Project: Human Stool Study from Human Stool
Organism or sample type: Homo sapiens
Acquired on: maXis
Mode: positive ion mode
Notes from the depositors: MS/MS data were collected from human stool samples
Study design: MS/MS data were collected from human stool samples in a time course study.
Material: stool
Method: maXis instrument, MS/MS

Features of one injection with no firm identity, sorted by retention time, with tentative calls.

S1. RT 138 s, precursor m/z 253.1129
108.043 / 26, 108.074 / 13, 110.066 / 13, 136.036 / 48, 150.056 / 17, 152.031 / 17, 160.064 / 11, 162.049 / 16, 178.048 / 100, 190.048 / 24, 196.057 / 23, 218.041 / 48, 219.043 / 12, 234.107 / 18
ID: Precursor loses C3H9NO2 to 162.049. No formula scored well. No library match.

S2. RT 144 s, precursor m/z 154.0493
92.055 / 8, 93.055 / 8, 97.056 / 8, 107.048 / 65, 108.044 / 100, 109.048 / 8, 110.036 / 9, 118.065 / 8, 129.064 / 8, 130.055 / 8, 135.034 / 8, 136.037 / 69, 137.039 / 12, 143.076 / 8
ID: Composition C7H8NO3+; not identified further. This scan alone may not settle the call.

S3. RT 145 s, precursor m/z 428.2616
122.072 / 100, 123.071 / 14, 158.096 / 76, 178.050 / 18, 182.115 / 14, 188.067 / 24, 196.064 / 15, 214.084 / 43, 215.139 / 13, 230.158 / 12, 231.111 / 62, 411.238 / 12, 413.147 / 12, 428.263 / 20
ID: By mass alone: 158.096 C11H12N+. No formula scored well. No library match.

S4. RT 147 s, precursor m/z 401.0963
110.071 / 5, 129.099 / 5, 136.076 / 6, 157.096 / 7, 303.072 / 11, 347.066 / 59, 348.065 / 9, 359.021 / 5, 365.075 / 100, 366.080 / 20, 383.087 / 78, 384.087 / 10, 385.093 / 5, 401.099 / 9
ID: Ion C19H17N2O8+, likely [M+H]+ of C19H16N2O8; structure open.
Peaks:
- m/z 401.099 C19H17N2O8+ (precursor)
- m/z 383.087 C19H15N2O7+
- m/z 365.075 C19H13N2O6+
- m/z 347.066 C19H11N2O5+
- m/z 136.076 C8H10NO+

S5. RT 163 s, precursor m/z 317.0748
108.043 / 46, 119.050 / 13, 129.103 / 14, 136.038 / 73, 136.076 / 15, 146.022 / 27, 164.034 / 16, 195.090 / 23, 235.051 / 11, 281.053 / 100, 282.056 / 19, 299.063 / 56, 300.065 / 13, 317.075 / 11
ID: Precursor loses H2O to 299.063, 2 H2O to 281.053. Candidate ion formulas, none certain: C15H13N2O6+ (score 0.76, explains 71%); C16H14FN2O2S+ (score 0.23, explains 75%). The first would be C15H12N2O6 as [M+H]+. Assuming C15H13N2O6+: peaks explained: 299.063 C15H11N2O5+, 281.053 C15H9N2O4+, 195.090 C13H11N2+, 164.034 C8H6NO3+, 136.038 C7H6NO2+, 108.043 C6H6NO+. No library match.

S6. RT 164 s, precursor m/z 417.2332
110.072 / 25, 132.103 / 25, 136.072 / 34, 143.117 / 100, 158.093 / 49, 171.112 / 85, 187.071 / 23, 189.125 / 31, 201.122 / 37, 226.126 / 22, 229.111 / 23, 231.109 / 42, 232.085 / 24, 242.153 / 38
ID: By mass alone: 132.103 C6H14NO2+. No formula scored well. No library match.

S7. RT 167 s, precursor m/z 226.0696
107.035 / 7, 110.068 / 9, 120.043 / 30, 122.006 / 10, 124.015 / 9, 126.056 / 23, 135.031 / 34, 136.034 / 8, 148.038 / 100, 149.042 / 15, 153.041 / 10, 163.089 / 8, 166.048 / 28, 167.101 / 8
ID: Ion C10H12NO5+, likely [M+H]+ of C10H11NO5; structure open.
Peaks:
- m/z 166.048 C8H8NO3+
- m/z 148.038 C8H6NO2+
- m/z 122.006 C2H4NO5+
- m/z 120.043 C7H6NO+
- m/z 107.035 C3H7O4+

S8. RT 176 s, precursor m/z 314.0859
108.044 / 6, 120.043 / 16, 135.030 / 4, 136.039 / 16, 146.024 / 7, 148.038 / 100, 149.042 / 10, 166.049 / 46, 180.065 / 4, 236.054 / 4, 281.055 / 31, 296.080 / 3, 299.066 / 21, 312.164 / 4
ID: Candidate ion formulas, none certain: C14H20NO3S2+ (score 0.40, explains 87%). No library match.

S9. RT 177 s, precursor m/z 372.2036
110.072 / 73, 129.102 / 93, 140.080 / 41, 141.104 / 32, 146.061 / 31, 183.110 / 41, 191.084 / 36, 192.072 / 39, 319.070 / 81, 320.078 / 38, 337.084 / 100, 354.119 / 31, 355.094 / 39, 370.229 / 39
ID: No formula scored well. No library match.

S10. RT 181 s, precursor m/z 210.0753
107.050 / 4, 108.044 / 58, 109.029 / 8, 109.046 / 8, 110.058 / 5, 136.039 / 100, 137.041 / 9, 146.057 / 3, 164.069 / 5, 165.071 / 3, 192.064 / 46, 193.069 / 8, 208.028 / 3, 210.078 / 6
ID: Likely 2-hydroxy-5-(propanoylamino)benzoic acid, CCC(=O)Nc1ccc(O)c(C(=O)O)c1 (C10H11NO4, [M+H]+). Class: Benzene and substituted derivatives.
Candidates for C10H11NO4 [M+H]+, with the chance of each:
- 2-hydroxy-5-(propanoylamino)benzoic acid, CCC(=O)Nc1ccc(O)c(C(=O)O)c1, p=77%
- something else, p=23%
Peaks:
- m/z 192.064 C10H10NO3+
- m/z 164.069 C9H10NO2+
- m/z 136.039 C7H6NO2+
- m/z 110.058 C6H8NO+
- m/z 109.029 C6H5O2+
- m/z 108.044 C6H6NO+

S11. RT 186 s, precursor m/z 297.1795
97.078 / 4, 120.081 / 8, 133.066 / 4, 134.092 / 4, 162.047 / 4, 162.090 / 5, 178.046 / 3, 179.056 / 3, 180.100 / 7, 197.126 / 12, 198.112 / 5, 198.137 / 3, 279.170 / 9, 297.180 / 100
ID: Ion C15H25N2O4+, likely [M+H]+ of C15H24N2O4; structure open. This scan alone may not settle the call.
Peaks:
- m/z 297.180 C15H25N2O4+ (precursor)
- m/z 279.170 C15H23N2O3+
- m/z 198.112 C10H16NO3+
- m/z 197.126 C10H17N2O2+
- m/z 180.100 C10H14NO2+
- m/z 162.090 C10H12NO+
- m/z 120.081 C8H10N+

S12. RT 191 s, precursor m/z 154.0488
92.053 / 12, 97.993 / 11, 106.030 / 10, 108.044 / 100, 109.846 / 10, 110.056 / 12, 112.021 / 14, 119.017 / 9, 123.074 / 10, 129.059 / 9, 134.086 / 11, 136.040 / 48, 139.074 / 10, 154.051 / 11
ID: Ion C7H8NO3+, likely [M+H]+ of C7H7NO3; structure open.

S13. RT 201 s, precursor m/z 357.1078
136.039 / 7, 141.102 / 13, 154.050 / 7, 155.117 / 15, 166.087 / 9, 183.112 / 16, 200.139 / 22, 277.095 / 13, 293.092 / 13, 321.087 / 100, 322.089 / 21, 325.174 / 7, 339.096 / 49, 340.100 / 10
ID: Ion C18H17N2O6+, likely [M+H]+ of C18H16N2O6; structure open.
Candidates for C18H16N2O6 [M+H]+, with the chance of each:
- minocromil, CCCc1c2nc(C(=O)O)cc(NC)c2cc2c(=O)cc(C(=O)O)oc12, p=6%
- CC1(C)C=Cc2cc(-c3c(C(=O)O)c(N)[nH]c(=O)c3C(=O)O)ccc2O1, p=3%
- CCCCc1cc2c(=O)cc(C(=O)O)[nH]c2c2c(=O)cc(C(=O)O)[nH]c12, p=3%
- something else, p=88%
Peaks:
- m/z 339.096 C18H15N2O5+
- m/z 321.087 C18H13N2O4+
- m/z 293.092 C17H13N2O3+
- m/z 277.095 C17H13N2O2+
- m/z 166.087 C9H12NO2+
- m/z 154.050 C7H8NO3+
- m/z 136.039 C7H6NO2+

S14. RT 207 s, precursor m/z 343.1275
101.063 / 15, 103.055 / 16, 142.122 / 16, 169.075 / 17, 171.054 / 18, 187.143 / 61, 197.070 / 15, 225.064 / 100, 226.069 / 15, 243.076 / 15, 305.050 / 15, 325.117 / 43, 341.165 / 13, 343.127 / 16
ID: Precursor loses H2O to 325.117, C6H10O4 to 197.070. No formula scored well. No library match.

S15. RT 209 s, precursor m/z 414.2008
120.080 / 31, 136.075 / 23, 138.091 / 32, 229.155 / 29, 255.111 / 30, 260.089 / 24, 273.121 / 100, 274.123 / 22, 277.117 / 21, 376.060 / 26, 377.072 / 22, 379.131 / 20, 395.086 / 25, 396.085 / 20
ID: Candidate ion formulas, none certain: C22H28N3O5+ (score 0.16, explains 68%). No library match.

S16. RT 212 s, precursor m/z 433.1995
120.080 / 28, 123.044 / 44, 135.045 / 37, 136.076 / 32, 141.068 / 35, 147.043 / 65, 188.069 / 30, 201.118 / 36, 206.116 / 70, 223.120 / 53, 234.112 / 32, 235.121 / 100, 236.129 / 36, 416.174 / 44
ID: Precursor loses NH3 to 416.174. By mass alone: 120.080 C8H10N+. Often a marker: 120.080 (phenylalanine immonium); isomers are possible. Candidate ion formulas, none certain: C19H33N2O7S+ (score 0.18, explains 100%). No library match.

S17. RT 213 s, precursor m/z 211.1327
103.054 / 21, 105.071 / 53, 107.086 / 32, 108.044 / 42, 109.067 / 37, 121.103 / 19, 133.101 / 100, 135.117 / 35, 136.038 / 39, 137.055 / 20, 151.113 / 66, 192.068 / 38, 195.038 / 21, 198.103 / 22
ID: Composition C12H19O3+; not identified further. Some main peaks are unassigned, so the spectrum may be mixed.

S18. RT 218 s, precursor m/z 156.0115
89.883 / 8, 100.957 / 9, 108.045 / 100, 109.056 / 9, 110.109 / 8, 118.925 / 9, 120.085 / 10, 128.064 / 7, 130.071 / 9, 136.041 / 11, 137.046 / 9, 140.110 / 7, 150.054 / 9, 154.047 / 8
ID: Candidate ion formulas, none certain: C6H6NO2S+ (score 0.11, explains 16%). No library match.

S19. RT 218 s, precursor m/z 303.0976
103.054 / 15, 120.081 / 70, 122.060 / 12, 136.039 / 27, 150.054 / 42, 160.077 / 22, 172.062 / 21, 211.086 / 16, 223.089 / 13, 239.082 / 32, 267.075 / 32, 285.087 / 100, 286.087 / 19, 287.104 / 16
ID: Ion C15H15N2O5+, likely [M+H]+ of C15H14N2O5; structure open.
Peaks:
- m/z 285.087 C15H13N2O4+
- m/z 267.075 C15H11N2O3+
- m/z 239.082 C14H11N2O2+
- m/z 211.086 C13H11N2O+
- m/z 150.054 C8H8NO2+
- m/z 136.039 C7H6NO2+
- m/z 122.060 C7H8NO+
- m/z 120.081 C8H10N+
- m/z 103.054 C8H7+

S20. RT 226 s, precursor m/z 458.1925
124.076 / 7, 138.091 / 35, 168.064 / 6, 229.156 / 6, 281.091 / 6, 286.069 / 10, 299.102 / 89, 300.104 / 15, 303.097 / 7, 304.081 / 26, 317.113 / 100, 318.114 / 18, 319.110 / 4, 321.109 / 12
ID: Best ion formula, uncertain: C23H28N3O7+.
Peaks:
- m/z 304.081 C15H14NO6+
- m/z 303.097 C15H15N2O5+
- m/z 286.069 C15H12NO5+
- m/z 281.091 C16H13N2O3+
- m/z 229.156 C16H21O+
- m/z 168.064 C8H10NO3+
- m/z 138.091 C8H12NO+
- m/z 124.076 C7H10NO+

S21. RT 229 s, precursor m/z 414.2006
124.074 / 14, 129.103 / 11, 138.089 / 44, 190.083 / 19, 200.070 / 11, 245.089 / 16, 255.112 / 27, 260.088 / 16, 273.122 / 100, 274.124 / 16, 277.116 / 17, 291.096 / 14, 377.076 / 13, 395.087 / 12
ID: Best ion formula, uncertain: C22H28N3O5+.
Peaks:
- m/z 291.096 C14H15N2O5+
- m/z 277.116 C14H17N2O4+
- m/z 273.122 C15H17N2O3+
- m/z 260.088 C14H14NO4+
- m/z 255.112 C15H15N2O2+
- m/z 245.089 C13H13N2O3+
- m/z 200.070 C12H10NO2+
- m/z 138.089 C8H12NO+
- m/z 129.103 C6H13N2O+
- m/z 124.074 C7H10NO+

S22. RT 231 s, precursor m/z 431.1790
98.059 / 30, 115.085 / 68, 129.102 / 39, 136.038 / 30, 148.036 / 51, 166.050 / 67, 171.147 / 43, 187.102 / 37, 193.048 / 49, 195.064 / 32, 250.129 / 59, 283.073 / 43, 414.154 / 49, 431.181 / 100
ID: Best ion formula, uncertain: C22H27N2O7+. This ion alone may not settle the call.
Peaks:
- m/z 431.181 C22H27N2O7+ (precursor)
- m/z 414.154 C22H24NO7+
- m/z 283.073 C20H11O2+
- m/z 250.129 C10H20NO6+
- m/z 195.064 C10H11O4+
- m/z 193.048 C10H9O4+
- m/z 171.147 C9H19N2O+
- m/z 166.050 C8H8NO3+
- m/z 136.038 C7H6NO2+
- m/z 129.102 C6H13N2O+
- m/z 115.085 C5H11N2O+
- m/z 98.059 C5H8NO+

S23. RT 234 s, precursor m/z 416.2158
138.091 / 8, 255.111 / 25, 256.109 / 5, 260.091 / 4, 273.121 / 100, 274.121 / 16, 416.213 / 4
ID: Best ion formula, uncertain: C22H30N3O5+.
Peaks:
- m/z 416.213 C22H30N3O5+ (precursor)
- m/z 274.121 C19H16NO+
- m/z 273.121 C15H17N2O3+
- m/z 255.111 C15H15N2O2+
- m/z 138.091 C8H12NO+

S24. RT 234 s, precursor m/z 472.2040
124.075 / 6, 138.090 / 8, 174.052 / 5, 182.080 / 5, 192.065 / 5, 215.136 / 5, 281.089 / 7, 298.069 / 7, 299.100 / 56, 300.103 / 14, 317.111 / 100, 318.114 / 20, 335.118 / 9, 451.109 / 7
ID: Best ion formula, uncertain: C24H30N3O7+.
Peaks:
- m/z 317.111 C16H17N2O5+
- m/z 299.100 C16H15N2O4+
- m/z 298.069 C16H12NO5+
- m/z 281.089 C16H13N2O3+
- m/z 215.136 C10H19N2O3+
- m/z 192.065 C10H10NO3+
- m/z 182.080 C9H12NO3+
- m/z 138.090 C8H12NO+
- m/z 124.075 C7H10NO+

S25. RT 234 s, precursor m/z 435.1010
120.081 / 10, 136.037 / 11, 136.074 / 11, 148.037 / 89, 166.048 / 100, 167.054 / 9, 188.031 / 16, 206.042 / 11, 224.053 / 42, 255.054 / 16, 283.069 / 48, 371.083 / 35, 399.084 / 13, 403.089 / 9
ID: Ion C19H19N2O10+, likely [M+H]+ of C19H18N2O10; structure open.
Peaks:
- m/z 371.083 C18H15N2O7+
- m/z 283.069 C15H11N2O4+
- m/z 224.053 C10H10NO5+
- m/z 206.042 C10H8NO4+
- m/z 166.048 C8H8NO3+
- m/z 148.037 C8H6NO2+
- m/z 136.074 C8H10NO+
- m/z 120.081 C8H10N+

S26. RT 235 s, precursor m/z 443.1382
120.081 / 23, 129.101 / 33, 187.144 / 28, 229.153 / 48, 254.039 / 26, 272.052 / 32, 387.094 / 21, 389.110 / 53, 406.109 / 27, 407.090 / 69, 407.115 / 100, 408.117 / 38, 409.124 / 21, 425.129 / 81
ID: Precursor loses H2O to 425.129, 2 H2O to 407.115. By mass alone: 120.081 C8H10N+. Often a marker: 120.081 (phenylalanine immonium); isomers are possible. Candidate ion formulas, none certain: C17H23N4O10+ (score 0.42, explains 83%). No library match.

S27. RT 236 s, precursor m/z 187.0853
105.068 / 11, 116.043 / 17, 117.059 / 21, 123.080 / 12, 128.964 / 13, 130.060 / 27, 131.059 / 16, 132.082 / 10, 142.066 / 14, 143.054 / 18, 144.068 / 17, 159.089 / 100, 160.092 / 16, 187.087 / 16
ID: Ion C11H11N2O+, likely [M+H]+ of C11H10N2O; structure open.

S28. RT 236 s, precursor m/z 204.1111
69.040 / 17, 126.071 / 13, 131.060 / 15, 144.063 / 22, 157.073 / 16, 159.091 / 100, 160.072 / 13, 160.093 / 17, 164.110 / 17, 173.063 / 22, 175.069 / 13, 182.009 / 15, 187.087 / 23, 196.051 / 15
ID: Candidate ion formulas, none certain: C11H14N3O+ (score 0.45, explains 22%). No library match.

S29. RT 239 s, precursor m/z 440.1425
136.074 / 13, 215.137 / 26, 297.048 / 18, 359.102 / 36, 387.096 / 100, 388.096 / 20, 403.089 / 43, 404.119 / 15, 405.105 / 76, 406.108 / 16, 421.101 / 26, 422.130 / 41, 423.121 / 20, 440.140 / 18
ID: Ion C22H22N3O7+, likely [M+H]+ of C22H21N3O7; structure open. This scan alone may not settle the call.
Peaks:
- m/z 440.140 C22H22N3O7+ (precursor)
- m/z 422.130 C22H20N3O6+
- m/z 405.105 C22H17N2O6+
- m/z 404.119 C22H18N3O5+
- m/z 387.096 C22H15N2O5+
- m/z 359.102 C21H15N2O4+
- m/z 297.048 C15H9N2O5+
- m/z 136.074 C8H10NO+
